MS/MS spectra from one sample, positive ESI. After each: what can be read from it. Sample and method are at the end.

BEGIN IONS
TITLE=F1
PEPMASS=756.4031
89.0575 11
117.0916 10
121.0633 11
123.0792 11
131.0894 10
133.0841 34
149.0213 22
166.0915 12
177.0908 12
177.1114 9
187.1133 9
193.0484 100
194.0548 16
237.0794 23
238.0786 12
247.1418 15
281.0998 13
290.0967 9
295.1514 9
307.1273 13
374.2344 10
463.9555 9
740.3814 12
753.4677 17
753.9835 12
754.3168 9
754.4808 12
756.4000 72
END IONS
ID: Tentative composition C34H62NO17+. This scan alone may not settle the call. Retention 224 s.

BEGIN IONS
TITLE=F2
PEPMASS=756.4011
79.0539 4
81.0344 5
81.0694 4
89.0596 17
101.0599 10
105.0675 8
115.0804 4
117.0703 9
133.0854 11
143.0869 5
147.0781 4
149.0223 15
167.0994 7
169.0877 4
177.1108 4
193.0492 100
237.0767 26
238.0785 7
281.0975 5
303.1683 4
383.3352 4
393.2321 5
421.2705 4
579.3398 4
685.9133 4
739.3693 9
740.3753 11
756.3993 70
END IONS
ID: By mass alone: 133.0854 C6H13O3+, 101.0599 C5H9O2+, 89.0596 C4H9O2+. Commonly read as 89.0596 (polyethylene glycol unit), though other structures fit. Retention 223 s.

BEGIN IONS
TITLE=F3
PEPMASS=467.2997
87.0433 23 C4H7O2+
89.0593 86
102.0672 34
124.0798 48
133.0848 93
146.0943 22
177.1113 47
183.1177 25
187.1467 31
199.1159 19
199.1472 23 C15H19+
201.1634 19 C15H21+
210.1152 21
215.1282 48 C11H19O4+
221.1364 25
247.1699 18
301.2520 37 C21H33O+ loss of C5H10O6
313.2139 25
337.2169 19 C23H29O2+ loss of C3H14O5
355.2218 29
361.2725 63 C23H37O3+ loss of C3H6O4
362.2804 20 C23H38O3+•
373.2373 27 C23H33O4+ loss of C3H10O3
391.2463 35 C23H35O5+ loss of C3H8O2
413.2719 19
431.2851 51
449.2906 21 C26H41O6+ loss of H2O
467.2998 100 C26H43O7+ precursor
END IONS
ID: Tentative composition C26H43O7+. Retention 222 s.

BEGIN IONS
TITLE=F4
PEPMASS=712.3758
79.0545 5 C6H7+
81.0312 9
89.0593 49 C4H9O2+
133.0847 41 C6H13O3+
149.0231 32 C8H5O3+
177.1114 31 C8H17O4+
179.0978 5
193.0488 100 C10H9O4+
194.0523 16
195.0553 7
221.1531 6 C14H21O2+
237.0787 18 C15H11NO2+•
258.0988 5
383.1802 5 C30H23+
409.7680 5
441.2749 5
477.2994 6
585.2442 5
588.2799 5
695.3489 20 C32H55O16+ loss of NH3
696.3538 6
700.9213 15
701.4335 19
703.4193 6
709.4531 47
709.9501 31
710.4509 17
712.3759 55 C32H58NO16+ precursor
END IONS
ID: C32H58NO16+; most likely C32H54O16 as [M+NH4]+. No structure assigned. Retention 221 s.
Ranked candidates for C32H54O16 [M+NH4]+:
O=C(O)c1ccccc1C(=O)OCCOCCOCCOCCOCCOCCOCCOCCOCCOCCOCCOCCO (in silico) (14%)
O=C(OCCOCCOCCOCCOCCOCCO)c1ccccc1C(=O)OCCOCCOCCOCCOCCOCCO (in silico) (3%)
something else (83%)

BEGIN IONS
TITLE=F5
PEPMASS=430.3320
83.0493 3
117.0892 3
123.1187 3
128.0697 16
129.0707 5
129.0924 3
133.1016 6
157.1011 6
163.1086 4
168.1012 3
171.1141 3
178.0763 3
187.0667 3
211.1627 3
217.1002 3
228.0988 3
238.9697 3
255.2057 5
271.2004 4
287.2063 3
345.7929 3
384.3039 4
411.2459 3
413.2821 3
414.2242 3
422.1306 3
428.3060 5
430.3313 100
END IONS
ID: Tentative composition C27H44NO3+. Retention 224 s.

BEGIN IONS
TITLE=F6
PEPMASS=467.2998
81.0695 15 C6H9+
87.0436 14 C4H7O2+
89.0592 100
133.0857 61
135.1161 18 C10H15+
155.1000 16
171.1164 14 C13H15+
177.1112 24
187.1472 25 C14H19+
197.1344 24
215.1285 22
243.1510 22
265.1639 16 C12H25O6+
301.2482 35
302.2578 14
303.1646 14
313.2100 18
353.2458 23
355.2286 25
361.2744 69 C23H37O3+ loss of C3H6O4
362.2828 18
373.2372 31 C23H33O4+ loss of C3H10O3
391.2480 38 C23H35O5+ loss of C3H8O2
395.2563 14 C26H35O3+ loss of H8O4
413.2678 14 C26H37O4+ loss of 3 H2O
431.2797 52 C26H39O5+ loss of 2 H2O
449.2895 32 C26H41O6+ loss of H2O
467.2998 66 C26H43O7+ precursor
END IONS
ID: Tentative composition C26H43O7+. Retention 221 s.

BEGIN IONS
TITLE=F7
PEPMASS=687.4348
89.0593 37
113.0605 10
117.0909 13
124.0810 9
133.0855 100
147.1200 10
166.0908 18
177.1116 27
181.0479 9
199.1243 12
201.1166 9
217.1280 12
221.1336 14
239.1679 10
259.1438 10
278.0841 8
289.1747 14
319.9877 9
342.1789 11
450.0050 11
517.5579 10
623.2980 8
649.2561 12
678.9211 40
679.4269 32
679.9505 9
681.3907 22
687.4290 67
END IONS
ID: By mass alone: 133.0855 C6H13O3+, 117.0909 C6H13O2+, 89.0593 C4H9O2+. Commonly read as 133.0855 (polyethylene glycol unit), 89.0593 (polyethylene glycol unit), though other structures fit. Retention 221 s.

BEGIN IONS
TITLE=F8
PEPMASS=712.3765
81.0313 5
89.0583 10
129.0677 3
131.0810 3
133.0862 10 C6H13O3+
149.0219 22
156.0844 2
161.0933 4
169.0987 3
177.1107 3
193.0493 100 C10H9O4+
194.0519 17
235.1385 3
237.0761 24 C12H13O5+
238.0757 7
262.0872 3
263.1484 2
281.1021 4
312.0192 2
325.1280 8 C16H21O7+
357.2088 3
383.2203 3
413.1753 2
677.1711 2
695.3488 15 C32H55O16+ loss of NH3
696.3568 4
710.4636 2
712.3774 46 C32H58NO16+ precursor
END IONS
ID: C32H58NO16+; most likely C32H54O16 as [M+NH4]+. No structure assigned. Retention 220 s.

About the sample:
Sample origin: Homo sapiens
Mass spectrometer: maXis
Study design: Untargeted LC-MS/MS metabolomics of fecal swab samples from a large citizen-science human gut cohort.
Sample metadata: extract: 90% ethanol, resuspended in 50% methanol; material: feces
Project: AmericanGut3K dataset
Keywords: Fecal
